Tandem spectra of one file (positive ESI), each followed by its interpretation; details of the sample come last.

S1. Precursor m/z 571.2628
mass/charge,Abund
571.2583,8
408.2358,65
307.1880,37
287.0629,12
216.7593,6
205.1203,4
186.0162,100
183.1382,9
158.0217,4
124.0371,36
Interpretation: Tentatively Antimycin A, CCCCCCC1C(=O)OC(C)C(NC(=O)c2cccc(NC=O)c2O)C(=O)OC(C)C1OC(=O)CC(C)C (C28H40N2O9, [M+Na]+). Observed at 10.0 min.
Assigned peaks: 571.2583 = C28H40N2NaO9+ precursor; 408.2358 = C20H35NNaO6+; 307.1880 = C16H28NaO4+; 205.1203 = C11H18NaO2+; 186.0162 = C8H5NNaO3+; 183.1382 = C11H19O2+; 158.0217 = C7H5NNaO2+; 124.0371 = C4H7NNaO2+
Structure candidates for C28H40N2O9 [M+Na]+, most likely first: Antimycin A, CCCCCCC1C(=O)OC(C)C(NC(=O)c2cccc(NC=O)c2O)C(=O)OC(C)C1OC(=O)CC(C)C 0.65; Antimycin A1a, CCCCCCC1C(=O)OC(C)C(NC(=O)c2cccc(NC=O)c2O)C(=O)OC(C)C1OC(=O)C(C)CC 0.14; CCCCCCC1C(=O)OC(C)C(NC(=O)c2cccc(NC=O)c2O)C(=O)OC(C)C1C(C)(CC)C(=O)O 0.03; none of these 0.18

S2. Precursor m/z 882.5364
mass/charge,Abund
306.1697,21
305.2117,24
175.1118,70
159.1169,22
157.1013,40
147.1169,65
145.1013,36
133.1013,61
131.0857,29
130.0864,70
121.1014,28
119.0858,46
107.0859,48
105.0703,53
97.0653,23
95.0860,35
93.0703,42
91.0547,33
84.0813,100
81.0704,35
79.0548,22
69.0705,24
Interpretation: Tentative composition C50H76NO12+. Observed at 10.3 min.
Assigned peaks: 306.1697 = C17H24NO4+; 305.2117 = C19H29O3+; 175.1118 = C12H15O+; 159.1169 = C12H15+; 157.1013 = C12H13+; 147.1169 = C11H15+; 145.1013 = C11H13+; 133.1013 = C10H13+; 131.0857 = C10H11+; 130.0864 = C6H12NO2+; 121.1014 = C9H13+; 119.0858 = C9H11+; 107.0859 = C8H11+; 105.0703 = C8H9+; 97.0653 = C6H9O+; 95.0860 = C7H11+; 93.0703 = C7H9+; 91.0547 = C7H7+; 84.0813 = C5H10N+; 81.0704 = C6H9+; 79.0548 = C6H7+; 69.0705 = C5H9+
Structure candidates, most likely first: COC1CC(CC(C)C2CC(=O)C(C)=CC(C)C(O)C(OC)C(=O)C(C)CC(C)C=CC=CC=C(C)C(O)CC3CCC(C)C(O)(O3)C(=O)C(=O)N3CCCCC3C(=O)O2)CCC1O as [M+H-H2O]+ 0.18; COC1CC(CC(C)C2CC(=O)C(C)C=C(C)C(O)C(OC)C(=O)C(C)CC(C)C=CC=CC=C(C)C=CC3CCC(C)C(O)(O3)C(=O)C(=O)N3CCCCC3C(=O)O2)CCC1O as [M+H]+ 0.05; 41-O-demethylrapamycin, COC1CC2CCC(C)C(O)(O2)C(=O)C(=O)N2CCCCC2C(=O)OC(C(C)CC2CCC(O)C(O)C2)CC(=O)C(C)C=C(C)C(O)C(OC)C(=O)C(C)CC(C)C=CC=CC=C1C as [M+H-H2O]+ 0.03; none of these 0.74

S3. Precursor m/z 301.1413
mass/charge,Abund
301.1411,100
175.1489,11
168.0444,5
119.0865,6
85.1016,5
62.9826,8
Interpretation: Tentative composition C16H22NaO4+. Observed at 10.2 min.
Assigned peaks: 301.1411 = C16H22NaO4+ precursor; 175.1489 = C13H19+; 119.0865 = C9H11+; 85.1016 = C6H13+

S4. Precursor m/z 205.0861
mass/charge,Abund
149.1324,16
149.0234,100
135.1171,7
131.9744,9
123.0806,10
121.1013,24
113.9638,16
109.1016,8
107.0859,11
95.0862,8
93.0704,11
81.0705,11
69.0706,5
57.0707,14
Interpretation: Tentatively Monobutyl phthalate, CCCCOC(=O)c1ccccc1C(=O)O (C12H14O4, [M+H-H2O]+). Observed at 10.3 min.
Assigned peaks: 149.0234 = C8H5O3+ (loss of C4H8); 123.0806 = C8H11O+ (loss of C4H2O2); 121.1013 = C9H13+ (loss of C3O3); 107.0859 = C8H11+ (loss of C4H2O3); 93.0704 = C7H9+; 81.0705 = C6H9+; 69.0706 = C5H9+; 57.0707 = C4H9+
Structure candidates for C12H14O4 [M+H-H2O]+, most likely first: Monobutyl phthalate, CCCCOC(=O)c1ccccc1C(=O)O 0.56; none of these 0.44

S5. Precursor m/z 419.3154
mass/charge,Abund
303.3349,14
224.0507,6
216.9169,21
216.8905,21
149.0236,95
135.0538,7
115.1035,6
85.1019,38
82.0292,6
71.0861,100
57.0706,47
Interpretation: Likely formula C26H42O4 ([M+H]+, ion C26H43O4+). Likely class: Benzene and substituted derivatives. Observed at 10.2 min.
Assigned peaks: 149.0236 = C8H5O3+; 85.1019 = C6H13+; 71.0861 = C5H11+; 57.0706 = C4H9+
Structure candidates for C26H42O4 [M+H]+, most likely first: Diisononyl phthalate, CC(C)CCCCCCOC(=O)c1ccccc1C(=O)OCCCCCCC(C)C 0.30; Bis(3,5,5-trimethylhexyl) phthalate, CC(CCOC(=O)c1ccccc1C(=O)OCCC(C)CC(C)(C)C)CC(C)(C)C 0.05; bis(2,4-dimethylheptyl) benzene-1,2-dicarboxylate, CCCC(C)CC(C)COC(=O)c1ccccc1C(=O)OCC(C)CC(C)CCC 0.03; none of these 0.62

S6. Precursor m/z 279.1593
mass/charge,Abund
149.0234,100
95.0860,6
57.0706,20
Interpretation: [M+H]+ of C16H22O4; probably Dibutyl phthalate, CCCCOC(=O)c1ccccc1C(=O)OCCCC or a near isomer. Likely class: Benzene and substituted derivatives. Observed at 10.2 min.
Assigned peaks: 149.0234 = C8H5O3+; 95.0860 = C7H11+; 57.0706 = C4H9+
Structure candidates for C16H22O4 [M+H]+, most likely first: Dibutyl phthalate, CCCCOC(=O)c1ccccc1C(=O)OCCCC 0.81; Diisobutyl phthalate, CC(C)COC(=O)c1ccccc1C(=O)OCC(C)C 0.06; none of these 0.13

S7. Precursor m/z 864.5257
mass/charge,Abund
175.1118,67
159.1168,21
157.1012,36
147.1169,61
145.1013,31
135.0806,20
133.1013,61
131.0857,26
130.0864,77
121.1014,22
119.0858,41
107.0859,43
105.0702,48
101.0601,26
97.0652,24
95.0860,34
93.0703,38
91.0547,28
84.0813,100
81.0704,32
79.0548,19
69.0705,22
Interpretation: Tentative composition C50H74NO11+. Observed at 10.3 min.
Assigned peaks: 175.1118 = C12H15O+; 159.1168 = C12H15+; 157.1012 = C12H13+; 147.1169 = C11H15+; 145.1013 = C11H13+; 135.0806 = C9H11O+; 133.1013 = C10H13+; 131.0857 = C10H11+; 130.0864 = C6H12NO2+; 121.1014 = C9H13+; 119.0858 = C9H11+; 107.0859 = C8H11+; 105.0702 = C8H9+; 101.0601 = C5H9O2+; 97.0652 = C6H9O+; 95.0860 = C7H11+; 93.0703 = C7H9+; 91.0547 = C7H7+; 84.0813 = C5H10N+; 81.0704 = C6H9+; 79.0548 = C6H7+; 69.0705 = C5H9+
Structure candidates for C50H77NO13 [M+H-2H2O]+, most likely first: COC1CC(CC(C)C2CC(=O)C(C)C=C(C)C(O)C(OC)C(=O)C(C)CC(C)C=CC=CC=C(C)C(O)CC3CCC(C)C(O)(O3)C(=O)C(=O)N3CCCCC3C(=O)O2)CCC1O 0.17; 41-O-demethylrapamycin, COC1CC2CCC(C)C(O)(O2)C(=O)C(=O)N2CCCCC2C(=O)OC(C(C)CC2CCC(O)C(O)C2)CC(=O)C(C)C=C(C)C(O)C(OC)C(=O)C(C)CC(C)C=CC=CC=C1C 0.03; none of these 0.80

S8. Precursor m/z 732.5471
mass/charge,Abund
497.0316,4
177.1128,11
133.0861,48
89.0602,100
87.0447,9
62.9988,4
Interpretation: Tentatively CCCCCCCCCCCCOCCOCCOCCOCCOCCOCCOCCOCCOCCOCCOCCOCCO or a related isomer (C36H74O13, [M+NH4]+). Likely class: Organooxygen compounds. Observed at 10.3 min.
Assigned peaks: 177.1128 = C8H17O4+; 133.0861 = C6H13O3+; 89.0602 = C4H9O2+; 87.0447 = C4H7O2+
Structure candidates for C36H74O13 [M+NH4]+, most likely first: CCCCCCCCCCCCOCCOCCOCCOCCOCCOCCOCCOCCOCCOCCOCCOCCO 0.51; none of these 0.49

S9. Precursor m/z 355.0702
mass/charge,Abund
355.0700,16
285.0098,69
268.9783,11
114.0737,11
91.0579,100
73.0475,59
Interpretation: Reads as siloxane background ion. Observed at 10.2 min.

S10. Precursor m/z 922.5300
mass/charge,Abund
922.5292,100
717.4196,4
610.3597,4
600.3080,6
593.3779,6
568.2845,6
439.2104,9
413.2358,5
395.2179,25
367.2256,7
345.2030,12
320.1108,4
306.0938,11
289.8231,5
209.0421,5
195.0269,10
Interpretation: The ion is C50H77NNaO13+. Observed at 10.2 min.
Assigned peaks: 922.5292 = C50H77NNaO13+ precursor; 610.3597 = C32H52NO10+; 600.3080 = C35H45NaO7+•; 568.2845 = C27H45NaO11+•; 439.2104 = C24H32NaO6+; 413.2358 = C28H31NO2+•; 367.2256 = C22H32NaO3+; 345.2030 = C19H30NaO4+; 320.1108 = C14H19NNaO6+; 209.0421 = C8H10NaO5+; 195.0269 = C7H8NaO5+

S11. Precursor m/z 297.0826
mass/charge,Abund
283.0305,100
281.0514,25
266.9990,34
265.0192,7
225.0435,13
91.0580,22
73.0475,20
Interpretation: Probably not a sample metabolite as such: iron adduct ion, FeC10H25O4S+. Observed at 10.2 min.

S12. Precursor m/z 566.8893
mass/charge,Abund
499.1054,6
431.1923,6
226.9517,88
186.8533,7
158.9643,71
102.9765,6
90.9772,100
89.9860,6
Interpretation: Reads as inorganic or metal-containing ion. Observed at 10.2 min.

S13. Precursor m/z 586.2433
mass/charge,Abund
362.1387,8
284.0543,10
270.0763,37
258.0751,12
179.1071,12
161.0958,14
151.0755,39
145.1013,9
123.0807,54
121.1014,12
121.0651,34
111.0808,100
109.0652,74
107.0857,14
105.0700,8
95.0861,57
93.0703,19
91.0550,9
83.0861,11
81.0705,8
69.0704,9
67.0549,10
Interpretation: By mass alone: 145.1013 C11H13+, 123.0807 C8H11O+, 121.1014 C9H13+, 121.0651 C8H9O+, 111.0808 C7H11O+, 109.0652 C7H9O+, 107.0857 C8H11+, 105.0700 C8H9+, 95.0861 C7H11+, 93.0703 C7H9+, 83.0861 C6H11+, 81.0705 C6H9+, 69.0704 C5H9+. Formula candidates: C26H40N3O10S+ 0.45. Observed at 10.0 min.

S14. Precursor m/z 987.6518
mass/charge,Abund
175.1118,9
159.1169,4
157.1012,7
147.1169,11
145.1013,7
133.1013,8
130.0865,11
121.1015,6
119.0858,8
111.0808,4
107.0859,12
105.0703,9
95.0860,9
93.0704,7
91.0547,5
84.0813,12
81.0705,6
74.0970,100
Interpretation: Tentatively CCOC1CCC(CC(C)C2CC(=O)C(C)C=C(C)C(OCC)C(OC)C(=O)C(C)CC(C)C=CC=CC=C(C)C(OC)CC3CCC(C)C(O)(O3)C(=O)C(=O)N3CCCCC3C(=O)O2)CC1OC or a related isomer (C55H87NO13, [M+NH4]+). Observed at 10.3 min.
Assigned peaks: 175.1118 = C12H15O+; 159.1169 = C12H15+; 157.1012 = C12H13+; 147.1169 = C11H15+; 145.1013 = C11H13+; 133.1013 = C10H13+; 130.0865 = C6H12NO2+; 121.1015 = C9H13+; 119.0858 = C9H11+; 111.0808 = C7H11O+; 107.0859 = C8H11+; 105.0703 = C8H9+; 95.0860 = C7H11+; 93.0704 = C7H9+; 91.0547 = C7H7+; 84.0813 = C5H10N+; 81.0705 = C6H9+; 74.0970 = C4H12N+
Structure candidates for C55H87NO13 [M+NH4]+, most likely first: CCCCOC1CCC(CC(C)C2CC(=O)C(C)C=C(C)C(O)C(OC)C(=O)C(C)CC(C)C=CC=CC=C(C)C(OC)CC3CCC(C)C(O)(O3)C(=O)C(=O)N3CCCCC3C(=O)O2)CC1OC 0.06; CCOC1CCC(CC(C)C2CC(=O)C(C)C=C(C)C(OCC)C(OC)C(=O)C(C)CC(C)C=CC=CC=C(C)C(OC)CC3CCC(C)C(O)(O3)C(=O)C(=O)N3CCCCC3C(=O)O2)CC1OC 0.06; C=C1C(C)CC(C)C=CC=CC=C(C)C(OC)CC2CCC(C)C(O)(O2)C(=O)C(=O)N2CCCCC2C(=O)OC(C(C)CC2CCC(OCCOC)C(OC)C2)CC(=O)C(C)C=C(C)C(O)C1OC 0.05; CCCOC1CCC(CC(C)C2CC(=O)C(C)C=C(C)C(OC)C(OC)C(=O)C(C)CC(C)C=CC=CC=C(C)C(OC)CC3CCC(C)C(O)(O3)C(=O)C(=O)N3CCCCC3C(=O)O2)CC1OC 0.04; none of these 0.79

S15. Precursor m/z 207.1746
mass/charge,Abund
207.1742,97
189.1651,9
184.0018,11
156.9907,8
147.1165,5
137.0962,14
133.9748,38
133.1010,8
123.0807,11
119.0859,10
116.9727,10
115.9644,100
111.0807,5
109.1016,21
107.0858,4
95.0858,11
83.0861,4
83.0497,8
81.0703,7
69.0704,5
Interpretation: Likely formula C14H22O ([M+H]+, ion C14H23O+). Some main peaks are unassigned, so the spectrum may be mixed. Observed at 10.1 min.

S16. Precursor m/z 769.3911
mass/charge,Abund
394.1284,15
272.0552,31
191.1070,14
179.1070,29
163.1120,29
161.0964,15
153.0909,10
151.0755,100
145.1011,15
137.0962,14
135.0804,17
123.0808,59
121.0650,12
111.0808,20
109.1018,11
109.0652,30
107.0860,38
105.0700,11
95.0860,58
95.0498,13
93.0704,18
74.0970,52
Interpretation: Tentatively CCCNCc1c2c(O)c3c(O)c(C)c4c(c3c1O)C(=O)C(C)(OC=CC(OC)C(C)C(OC(C)=O)C(C)C(O)C(C)C(O)C(C)C=CC=C(C)C(=O)N2)O4 or a related isomer (C41H56N2O12, [M+H]+). Observed at 10.0 min.
Assigned peaks: 394.1284 = C22H20NO6+; 272.0552 = C14H10NO5+; 191.1070 = C12H15O2+; 179.1070 = C11H15O2+; 163.1120 = C11H15O+; 161.0964 = C11H13O+; 153.0909 = C9H13O2+; 151.0755 = C9H11O2+; 145.1011 = C11H13+; 137.0962 = C9H13O+; 135.0804 = C9H11O+; 123.0808 = C8H11O+; 121.0650 = C8H9O+; 111.0808 = C7H11O+; 109.1018 = C8H13+; 109.0652 = C7H9O+; 107.0860 = C8H11+; 105.0700 = C8H9+; 95.0860 = C7H11+; 95.0498 = C6H7O+; 93.0704 = C7H9+; 74.0970 = C4H12N+
Structure candidates for C41H56N2O12 [M+H]+, most likely first: CCN(CC)C(=O)COc1cc2c(O)c3c(O)c(C)c4c(c13)C(=O)C(C)(OC=CC(OC)C(C)C(O)C(C)C(O)C(C)C(O)C(C)C=CC=C(C)C(=O)N2)O4 0.29; CCCNCc1c2c(O)c3c(O)c(C)c4c(c3c1O)C(=O)C(C)(OC=CC(OC)C(C)C(OC(C)=O)C(C)C(O)C(C)C(O)C(C)C=CC=C(C)C(=O)N2)O4 0.07; none of these 0.64

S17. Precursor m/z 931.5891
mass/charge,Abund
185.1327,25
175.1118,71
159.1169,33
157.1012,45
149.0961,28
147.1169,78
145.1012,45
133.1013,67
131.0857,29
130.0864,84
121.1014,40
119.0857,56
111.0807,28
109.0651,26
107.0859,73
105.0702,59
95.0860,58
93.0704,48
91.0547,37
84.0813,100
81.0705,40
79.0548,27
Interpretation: Likely Rapamycin, COC1CC2CCC(C)C(O)(O2)C(=O)C(=O)N2CCCCC2C(=O)OC(C(C)CC2CCC(O)C(OC)C2)CC(=O)C(C)C=C(C)C(O)C(OC)C(=O)C(C)CC(C)C=CC=CC=C1C (C51H79NO13, [M+NH4]+). Observed at 10.3 min.
Assigned peaks: 185.1327 = C14H17+; 175.1118 = C12H15O+; 159.1169 = C12H15+; 157.1012 = C12H13+; 149.0961 = C10H13O+; 147.1169 = C11H15+; 145.1012 = C11H13+; 133.1013 = C10H13+; 131.0857 = C10H11+; 130.0864 = C6H12NO2+; 121.1014 = C9H13+; 119.0857 = C9H11+; 111.0807 = C7H11O+; 109.0651 = C7H9O+; 107.0859 = C8H11+; 105.0702 = C8H9+; 95.0860 = C7H11+; 93.0704 = C7H9+; 91.0547 = C7H7+; 84.0813 = C5H10N+ tetrahydropyridinium (piperidine type); 81.0705 = C6H9+; 79.0548 = C6H7+
Structure candidates for C51H79NO13 [M+NH4]+, most likely first: Rapamycin, COC1CC2CCC(C)C(O)(O2)C(=O)C(=O)N2CCCCC2C(=O)OC(C(C)CC2CCC(O)C(OC)C2)CC(=O)C(C)C=C(C)C(O)C(OC)C(=O)C(C)CC(C)C=CC=CC=C1C 0.78; Seco Rapamycin, COC(CC1CCC(C)C(O)(C(=O)C(=O)N2CCCCC2C(=O)O)O1)C(C)=CC=CC=CC(C)CC(C)C(=O)C(OC)C(O)C(C)=CC(C)C(=O)C=CC(C)CC1CCC(O)C(OC)C1 0.04; none of these 0.18

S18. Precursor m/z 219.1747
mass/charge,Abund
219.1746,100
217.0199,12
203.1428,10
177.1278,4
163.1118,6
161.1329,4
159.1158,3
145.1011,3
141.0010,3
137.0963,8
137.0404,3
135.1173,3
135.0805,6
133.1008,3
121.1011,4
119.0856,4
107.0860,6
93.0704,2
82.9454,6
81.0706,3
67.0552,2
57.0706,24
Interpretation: The ion is C15H23O+. Observed at 10.1 min.
Assigned peaks: 219.1746 = C15H23O+ precursor; 203.1428 = C14H19O+ (loss of CH4); 177.1278 = C12H17O+ (loss of C3H6); 163.1118 = C11H15O+ (loss of C4H8); 161.1329 = C12H17+ (loss of C3H6O); 145.1011 = C11H13+ (loss of C4H10O); 137.0963 = C9H13O+ (loss of C6H10); 135.1173 = C10H15+ (loss of C5H8O); 135.0805 = C9H11O+ (loss of C6H12); 133.1008 = C10H13+ (loss of C5H10O); 121.1011 = C9H13+ (loss of C6H10O); 119.0856 = C9H11+; 107.0860 = C8H11+; 93.0704 = C7H9+; 81.0706 = C6H9+; 67.0552 = C5H7+; 57.0706 = C4H9+
Structure candidates, most likely first: 3,5-Di-tert-butyl-4-hydroxybenzyl alcohol, CC(C)(C)c1cc(CO)cc(C(C)(C)C)c1O as [M+H-H2O]+ 0.30; 3,5-Di-tert-butylbenzaldehyde, CC(C)(C)c1cc(C=O)cc(C(C)(C)C)c1 as [M+H]+ 0.09; C=C1C=C(C(C)(C)C)C(=O)C(C(C)(C)C)=C1 as [M+H]+ 0.03; none of these 0.58

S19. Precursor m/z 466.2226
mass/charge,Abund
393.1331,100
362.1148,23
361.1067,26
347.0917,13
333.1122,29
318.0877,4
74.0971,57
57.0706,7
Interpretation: Likely formula C27H31NO6 ([M+H]+, ion C27H32NO6+). Observed at 10.1 min.
Assigned peaks: 393.1331 = C23H21O6+ (loss of C4H11N); 362.1148 = C22H18O5+•; 333.1122 = C21H17O4+; 74.0971 = C4H12N+; 57.0706 = C4H9+

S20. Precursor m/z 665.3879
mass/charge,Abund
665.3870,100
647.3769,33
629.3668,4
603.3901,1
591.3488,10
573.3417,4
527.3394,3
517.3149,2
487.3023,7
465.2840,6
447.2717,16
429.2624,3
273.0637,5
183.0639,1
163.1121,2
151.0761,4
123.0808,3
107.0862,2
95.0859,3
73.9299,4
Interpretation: Tentatively 3-O-Demethylmonensin B, CC1CC(C)C(O)(CO)OC1C1CC(C)C(C2(C)CCC(C3(C)CCC4(CC(O)C(C)C(C(C)C(O)C(C)C(=O)O)O4)O3)O2)O1 or a related isomer (C34H58O11, [M+Na]+). Likely class: Fatty Acyls. Observed at 10.1 min.
Assigned peaks: 665.3870 = C34H58NaO11+ precursor; 647.3769 = C34H56NaO10+ (loss of H2O); 517.3149 = C28H46NaO7+; 487.3023 = C27H44NaO6+; 447.2717 = C24H40NaO6+; 429.2624 = C24H38NaO5+; 183.0639 = C7H12NaO4+; 163.1121 = C11H15O+; 151.0761 = C9H11O2+; 123.0808 = C8H11O+; 107.0862 = C8H11+; 95.0859 = C7H11+
Structure candidates for C34H58O11 [M+Na]+, most likely first: 3-O-Demethylmonensin B, CC1CC(C)C(O)(CO)OC1C1CC(C)C(C2(C)CCC(C3(C)CCC4(CC(O)C(C)C(C(C)C(O)C(C)C(=O)O)O4)O3)O2)O1 0.27; none of these 0.73

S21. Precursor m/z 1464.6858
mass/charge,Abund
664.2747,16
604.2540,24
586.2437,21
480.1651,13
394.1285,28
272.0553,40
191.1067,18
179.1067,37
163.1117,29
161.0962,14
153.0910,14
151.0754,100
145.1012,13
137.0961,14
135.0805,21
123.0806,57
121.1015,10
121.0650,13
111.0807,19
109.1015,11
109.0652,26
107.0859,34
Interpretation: By mass alone: 163.1117 C11H15O+, 145.1012 C11H13+, 137.0961 C9H13O+, 135.0805 C9H11O+, 123.0806 C8H11O+, 121.1015 C9H13+, 121.0650 C8H9O+, 111.0807 C7H11O+, 109.1015 C8H13+, 109.0652 C7H9O+, 107.0859 C8H11+. Observed at 10.0 min.

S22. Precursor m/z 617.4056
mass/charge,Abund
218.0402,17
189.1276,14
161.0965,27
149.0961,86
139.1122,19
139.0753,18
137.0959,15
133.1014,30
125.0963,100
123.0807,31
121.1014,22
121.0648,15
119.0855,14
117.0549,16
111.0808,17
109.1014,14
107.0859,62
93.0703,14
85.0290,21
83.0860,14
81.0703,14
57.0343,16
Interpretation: Tentative composition C36H57O8+. Observed at 10.0 min.
Assigned peaks: 189.1276 = C13H17O+; 161.0965 = C11H13O+; 149.0961 = C10H13O+; 139.1122 = C9H15O+; 139.0753 = C8H11O2+; 137.0959 = C9H13O+; 133.1014 = C10H13+; 125.0963 = C8H13O+; 123.0807 = C8H11O+; 121.1014 = C9H13+; 121.0648 = C8H9O+; 119.0855 = C9H11+; 117.0549 = C5H9O3+; 111.0808 = C7H11O+; 109.1014 = C8H13+; 107.0859 = C8H11+; 93.0703 = C7H9+; 85.0290 = C4H5O2+; 83.0860 = C6H11+; 81.0703 = C6H9+; 57.0343 = C3H5O+

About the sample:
Instrument: Q Exactive HF
Preparation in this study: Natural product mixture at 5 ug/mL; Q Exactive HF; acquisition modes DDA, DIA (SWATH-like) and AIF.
Dose: 5 ug/mL
Method: data-dependent acquisition (DDA), Q Exactive HF
Run type: standard
Material: mixture of natural product standards
Project: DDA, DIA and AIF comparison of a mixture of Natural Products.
Tags: DDA MS/MS, DIA, AIF, Natural Products
